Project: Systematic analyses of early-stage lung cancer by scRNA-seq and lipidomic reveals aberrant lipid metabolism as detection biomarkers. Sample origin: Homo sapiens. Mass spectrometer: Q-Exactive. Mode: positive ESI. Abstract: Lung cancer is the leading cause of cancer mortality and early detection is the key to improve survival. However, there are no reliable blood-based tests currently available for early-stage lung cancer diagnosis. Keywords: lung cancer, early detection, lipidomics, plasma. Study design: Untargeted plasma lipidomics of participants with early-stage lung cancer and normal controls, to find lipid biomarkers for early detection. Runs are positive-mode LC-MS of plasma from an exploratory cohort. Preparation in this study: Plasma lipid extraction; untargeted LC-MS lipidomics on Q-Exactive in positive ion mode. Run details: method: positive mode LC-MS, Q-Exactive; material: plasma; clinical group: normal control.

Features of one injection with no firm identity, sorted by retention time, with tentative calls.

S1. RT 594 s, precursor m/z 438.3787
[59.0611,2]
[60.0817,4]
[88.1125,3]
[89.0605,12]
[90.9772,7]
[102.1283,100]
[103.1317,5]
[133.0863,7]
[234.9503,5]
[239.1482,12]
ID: Best ion formula, uncertain: C23H52NO6+. Likely class: Organooxygen compounds. Confidence 0.76.

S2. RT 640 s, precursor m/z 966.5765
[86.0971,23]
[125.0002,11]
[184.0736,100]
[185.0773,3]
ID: Best ion formula, uncertain: C50H90KNO12P+. Confidence 0.55.
Fragment ions: 86.0971: C5H12N+

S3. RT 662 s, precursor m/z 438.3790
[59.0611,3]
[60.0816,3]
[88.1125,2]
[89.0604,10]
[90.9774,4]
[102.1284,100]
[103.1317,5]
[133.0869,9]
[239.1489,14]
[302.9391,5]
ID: Best ion formula, uncertain: C23H52NO6+. Confidence 0.76.
Fragment ions: 239.1489: C10H23O6+

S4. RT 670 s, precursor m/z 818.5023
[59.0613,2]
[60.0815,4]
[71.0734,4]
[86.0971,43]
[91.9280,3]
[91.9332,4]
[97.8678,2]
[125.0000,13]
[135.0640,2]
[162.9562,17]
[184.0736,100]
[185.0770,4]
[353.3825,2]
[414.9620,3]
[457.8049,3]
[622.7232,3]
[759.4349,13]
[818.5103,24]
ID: Precursor loses C3H9N to 759.4349. Small ions: 86.0971 C5H12N+.

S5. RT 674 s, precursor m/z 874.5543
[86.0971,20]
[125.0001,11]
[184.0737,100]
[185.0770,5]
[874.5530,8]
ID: Best ion formula, uncertain: C47H82NNaO10P+. Likely class: Glycerophospholipids. This ion alone may not settle the call. Confidence 0.90.
Fragment ions: 874.5530: C47H82NNaO10P+ precursor; 86.0971: C5H12N+

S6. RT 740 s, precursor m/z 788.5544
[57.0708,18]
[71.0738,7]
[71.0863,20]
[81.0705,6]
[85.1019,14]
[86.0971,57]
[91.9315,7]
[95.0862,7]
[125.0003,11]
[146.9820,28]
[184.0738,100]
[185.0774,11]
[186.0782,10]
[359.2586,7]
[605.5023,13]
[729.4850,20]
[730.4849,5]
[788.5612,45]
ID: Best ion formula, uncertain: C44H80NNaO7P+. Likely class: Glycerophospholipids. Confidence 0.89.
Fragment ions: 788.5612: C44H80NNaO7P+ precursor; 730.4849: C40H70NNaO7P+ (C4H10 lost); 729.4850: C41H71NaO7P+ (C3H9N lost); 146.9820: C2H5NaO4P+; 95.0862: C7H11+; 86.0971: C5H12N+; 85.1019: C6H13+; 81.0705: C6H9+; 71.0863: C5H11+; 57.0708: C4H9+

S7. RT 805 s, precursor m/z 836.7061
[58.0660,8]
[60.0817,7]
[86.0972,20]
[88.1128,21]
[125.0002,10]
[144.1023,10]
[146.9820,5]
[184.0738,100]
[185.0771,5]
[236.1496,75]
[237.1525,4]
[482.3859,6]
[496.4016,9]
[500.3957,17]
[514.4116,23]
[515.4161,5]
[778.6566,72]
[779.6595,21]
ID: Small ions: 88.1128 C5H14N+, 86.0972 C5H12N+, 60.0817 C3H10N+, 58.0660 C3H8N+.

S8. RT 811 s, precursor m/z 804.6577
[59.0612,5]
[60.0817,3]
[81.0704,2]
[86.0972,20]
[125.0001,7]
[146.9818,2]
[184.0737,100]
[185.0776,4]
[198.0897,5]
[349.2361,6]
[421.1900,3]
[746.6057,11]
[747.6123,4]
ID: Small ions: 86.0972 C5H12N+, 59.0612 C2H7N2+.

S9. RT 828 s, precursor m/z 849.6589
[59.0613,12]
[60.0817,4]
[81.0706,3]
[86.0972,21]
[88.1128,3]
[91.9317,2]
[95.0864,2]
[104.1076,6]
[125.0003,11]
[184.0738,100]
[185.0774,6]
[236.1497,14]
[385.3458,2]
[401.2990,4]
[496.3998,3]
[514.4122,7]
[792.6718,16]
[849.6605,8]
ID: A weak lead: PC O-42:6, C50H90NO7P, [M+H]+. What was isolated is the M+1 isotope of that ion. Confidence 0.68.

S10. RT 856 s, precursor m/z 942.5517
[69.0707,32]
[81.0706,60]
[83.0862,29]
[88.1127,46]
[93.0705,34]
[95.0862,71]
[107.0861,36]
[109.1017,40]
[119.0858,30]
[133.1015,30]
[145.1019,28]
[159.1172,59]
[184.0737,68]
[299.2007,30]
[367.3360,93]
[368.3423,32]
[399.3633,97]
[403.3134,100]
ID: Small ions: 159.1172 C12H15+, 145.1019 C11H13+, 133.1015 C10H13+, 119.0858 C9H11+, 109.1017 C8H13+, 107.0861 C8H11+, 95.0862 C7H11+, 93.0705 C7H9+, 88.1127 C5H14N+, 83.0862 C6H11+, 81.0706 C6H9+, 69.0707 C5H9+.

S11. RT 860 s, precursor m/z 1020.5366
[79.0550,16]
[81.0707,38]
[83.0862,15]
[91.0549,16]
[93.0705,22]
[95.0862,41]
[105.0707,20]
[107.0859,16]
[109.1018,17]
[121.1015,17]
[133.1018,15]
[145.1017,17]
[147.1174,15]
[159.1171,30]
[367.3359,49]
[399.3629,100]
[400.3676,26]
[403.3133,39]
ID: Best ion formula, uncertain: C49H82NO21+. Confidence 0.80.
Fragment ions: 399.3629: C28H47O+; 367.3359: C27H43+; 159.1171: C12H15+; 147.1174: C11H15+; 145.1017: C11H13+; 133.1018: C10H13+; 121.1015: C9H13+; 109.1018: C8H13+; 107.0859: C8H11+; 105.0707: C8H9+; 95.0862: C7H11+; 93.0705: C7H9+; 91.0549: C7H7+; 83.0862: C6H11+; 81.0707: C6H9+; 79.0550: C6H7+

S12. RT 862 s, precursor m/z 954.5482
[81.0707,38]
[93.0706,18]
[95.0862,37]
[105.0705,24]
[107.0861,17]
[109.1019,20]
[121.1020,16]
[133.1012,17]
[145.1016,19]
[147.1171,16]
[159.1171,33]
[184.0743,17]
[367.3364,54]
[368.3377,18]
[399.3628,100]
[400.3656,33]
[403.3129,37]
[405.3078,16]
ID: Small ions: 159.1171 C12H15+, 147.1171 C11H15+, 145.1016 C11H13+, 121.1020 C9H13+, 109.1019 C8H13+, 107.0861 C8H11+, 105.0705 C8H9+, 95.0862 C7H11+, 93.0706 C7H9+, 81.0707 C6H9+.

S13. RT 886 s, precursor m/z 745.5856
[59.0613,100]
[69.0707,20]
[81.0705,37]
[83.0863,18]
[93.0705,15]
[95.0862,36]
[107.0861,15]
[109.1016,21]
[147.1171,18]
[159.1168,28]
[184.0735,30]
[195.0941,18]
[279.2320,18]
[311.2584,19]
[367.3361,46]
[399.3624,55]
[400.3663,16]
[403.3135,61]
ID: Candidate ion formulas, none certain: C41H82N2O7P+ (score 0.26, explains 96%). Small ions: 147.1171 C11H15+, 109.1016 C8H13+, 107.0861 C8H11+, 95.0862 C7H11+, 93.0705 C7H9+, 83.0863 C6H11+, 81.0705 C6H9+, 69.0707 C5H9+, 59.0613 C2H7N2+.

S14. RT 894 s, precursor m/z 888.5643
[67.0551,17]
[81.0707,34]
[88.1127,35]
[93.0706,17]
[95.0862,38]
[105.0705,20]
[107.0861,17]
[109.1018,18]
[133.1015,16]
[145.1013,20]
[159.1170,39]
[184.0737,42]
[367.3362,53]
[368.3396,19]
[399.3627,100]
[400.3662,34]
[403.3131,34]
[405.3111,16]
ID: Small ions: 133.1015 C10H13+, 109.1018 C8H13+, 107.0861 C8H11+, 105.0705 C8H9+, 95.0862 C7H11+, 93.0706 C7H9+, 88.1127 C5H14N+, 81.0707 C6H9+, 67.0551 C5H7+.

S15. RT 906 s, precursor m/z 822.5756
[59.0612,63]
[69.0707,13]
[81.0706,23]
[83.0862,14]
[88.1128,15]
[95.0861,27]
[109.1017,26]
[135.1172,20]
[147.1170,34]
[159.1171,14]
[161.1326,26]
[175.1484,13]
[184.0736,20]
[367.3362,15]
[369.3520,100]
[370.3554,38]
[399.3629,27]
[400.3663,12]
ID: Small ions: 135.1172 C10H15+, 109.1017 C8H13+, 95.0861 C7H11+, 88.1128 C5H14N+, 83.0862 C6H11+, 81.0706 C6H9+, 69.0707 C5H9+, 59.0612 C2H7N2+.

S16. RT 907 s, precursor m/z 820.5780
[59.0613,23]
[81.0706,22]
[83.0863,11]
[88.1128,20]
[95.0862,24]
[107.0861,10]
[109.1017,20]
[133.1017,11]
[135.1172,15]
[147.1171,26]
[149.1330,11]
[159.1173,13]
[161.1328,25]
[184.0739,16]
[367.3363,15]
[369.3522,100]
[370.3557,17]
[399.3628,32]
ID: Small ions: 161.1328 C12H17+, 159.1173 C12H15+, 149.1330 C11H17+, 147.1171 C11H15+, 135.1172 C10H15+, 133.1017 C10H13+, 109.1017 C8H13+, 107.0861 C8H11+, 95.0862 C7H11+, 88.1128 C5H14N+, 83.0863 C6H11+, 81.0706 C6H9+, 59.0613 C2H7N2+.

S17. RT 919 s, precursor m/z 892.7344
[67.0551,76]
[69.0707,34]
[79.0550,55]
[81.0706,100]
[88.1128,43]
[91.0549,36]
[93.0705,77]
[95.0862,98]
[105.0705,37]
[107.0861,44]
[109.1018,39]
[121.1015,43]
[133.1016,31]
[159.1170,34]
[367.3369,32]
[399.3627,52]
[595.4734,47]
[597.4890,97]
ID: Ion formula C57H98NO6+; adduct and structure open. Likely class: Glycerolipids. This scan alone may not settle the call. Confidence 0.93.
Fragment ions: 597.4890: C39H65O4+; 595.4734: C39H63O4+; 399.3627: C28H47O+; 367.3369: C27H43+; 159.1170: C12H15+; 133.1016: C10H13+; 121.1015: C9H13+; 109.1018: C8H13+; 107.0861: C8H11+; 105.0705: C8H9+; 95.0862: C7H11+; 93.0705: C7H9+; 91.0549: C7H7+; 81.0706: C6H9+; 79.0550: C6H7+; 69.0707: C5H9+; 67.0551: C5H7+

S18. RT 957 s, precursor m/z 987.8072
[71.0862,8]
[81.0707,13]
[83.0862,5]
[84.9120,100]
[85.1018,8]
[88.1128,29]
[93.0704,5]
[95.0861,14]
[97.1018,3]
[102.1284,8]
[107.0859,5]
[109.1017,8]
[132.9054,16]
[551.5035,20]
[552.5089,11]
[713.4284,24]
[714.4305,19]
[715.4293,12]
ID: Small ions: 109.1017 C8H13+, 102.1284 C6H16N+, 95.0861 C7H11+, 93.0704 C7H9+, 88.1128 C5H14N+, 85.1018 C6H13+, 83.0862 C6H11+, 81.0707 C6H9+, 71.0862 C5H11+.

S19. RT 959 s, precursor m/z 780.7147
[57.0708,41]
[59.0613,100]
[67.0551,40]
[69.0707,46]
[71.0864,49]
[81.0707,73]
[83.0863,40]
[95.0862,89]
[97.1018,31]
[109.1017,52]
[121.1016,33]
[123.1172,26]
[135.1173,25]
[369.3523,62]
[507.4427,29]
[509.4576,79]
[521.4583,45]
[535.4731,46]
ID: Ion formula C48H94NO6+; adduct and structure open. Likely class: Glycerolipids. Confidence 1.00.
Fragment ions: 535.4731: C34H63O4+; 521.4583: C33H61O4+; 509.4576: C32H61O4+; 507.4427: C32H59O4+; 369.3523: C27H45+; 135.1173: C10H15+; 123.1172: C9H15+; 121.1016: C9H13+; 109.1017: C8H13+; 97.1018: C7H13+; 95.0862: C7H11+; 83.0863: C6H11+; 81.0707: C6H9+; 71.0864: C5H11+; 69.0707: C5H9+; 67.0551: C5H7+; 57.0708: C4H9+

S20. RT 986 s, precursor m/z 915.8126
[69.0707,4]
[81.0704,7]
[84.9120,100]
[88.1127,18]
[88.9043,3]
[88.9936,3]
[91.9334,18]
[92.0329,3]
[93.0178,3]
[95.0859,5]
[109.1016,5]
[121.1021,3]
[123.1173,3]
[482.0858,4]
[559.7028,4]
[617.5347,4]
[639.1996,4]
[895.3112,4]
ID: Small ions: 88.1127 C5H14N+, 81.0704 C6H9+.

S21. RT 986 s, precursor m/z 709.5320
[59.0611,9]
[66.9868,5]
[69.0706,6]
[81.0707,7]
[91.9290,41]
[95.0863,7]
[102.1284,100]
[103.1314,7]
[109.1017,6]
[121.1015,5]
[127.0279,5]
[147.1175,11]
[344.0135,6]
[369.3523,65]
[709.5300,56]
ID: Ion formula C47H74KO2+; adduct and structure open. This ion alone may not settle the call. Much of the strong signal is not assigned to this ion.

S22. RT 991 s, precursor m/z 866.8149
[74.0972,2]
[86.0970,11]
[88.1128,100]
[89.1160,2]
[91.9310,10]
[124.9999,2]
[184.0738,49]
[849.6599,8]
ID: Small ions: 88.1128 C5H14N+, 86.0970 C5H12N+.

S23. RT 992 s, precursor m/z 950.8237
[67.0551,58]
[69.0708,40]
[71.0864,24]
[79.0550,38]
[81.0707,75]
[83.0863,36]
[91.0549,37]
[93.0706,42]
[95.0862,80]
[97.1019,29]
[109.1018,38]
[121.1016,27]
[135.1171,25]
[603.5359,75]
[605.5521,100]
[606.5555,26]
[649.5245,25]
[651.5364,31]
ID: Ion formula C61H108NO6+; adduct and structure open. Likely class: Glycerolipids. This scan alone may not settle the call. Confidence 0.90.
Fragment ions: 651.5364: C43H71O4+; 649.5245: C43H69O4+; 605.5521: C39H73O4+; 603.5359: C39H71O4+; 135.1171: C10H15+; 121.1016: C9H13+; 109.1018: C8H13+; 97.1019: C7H13+; 95.0862: C7H11+; 93.0706: C7H9+; 91.0549: C7H7+; 83.0863: C6H11+; 81.0707: C6H9+; 79.0550: C6H7+; 71.0864: C5H11+; 69.0708: C5H9+; 67.0551: C5H7+

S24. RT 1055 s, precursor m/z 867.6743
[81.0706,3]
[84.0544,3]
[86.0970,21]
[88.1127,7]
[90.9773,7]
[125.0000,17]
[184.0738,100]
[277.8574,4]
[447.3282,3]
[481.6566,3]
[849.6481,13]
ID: Small ions: 88.1127 C5H14N+, 86.0970 C5H12N+.

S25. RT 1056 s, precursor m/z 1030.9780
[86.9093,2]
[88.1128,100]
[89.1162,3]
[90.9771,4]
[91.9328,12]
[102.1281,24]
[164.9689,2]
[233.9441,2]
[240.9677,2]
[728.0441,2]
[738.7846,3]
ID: Small ions: 102.1281 C6H16N+, 88.1128 C5H14N+.
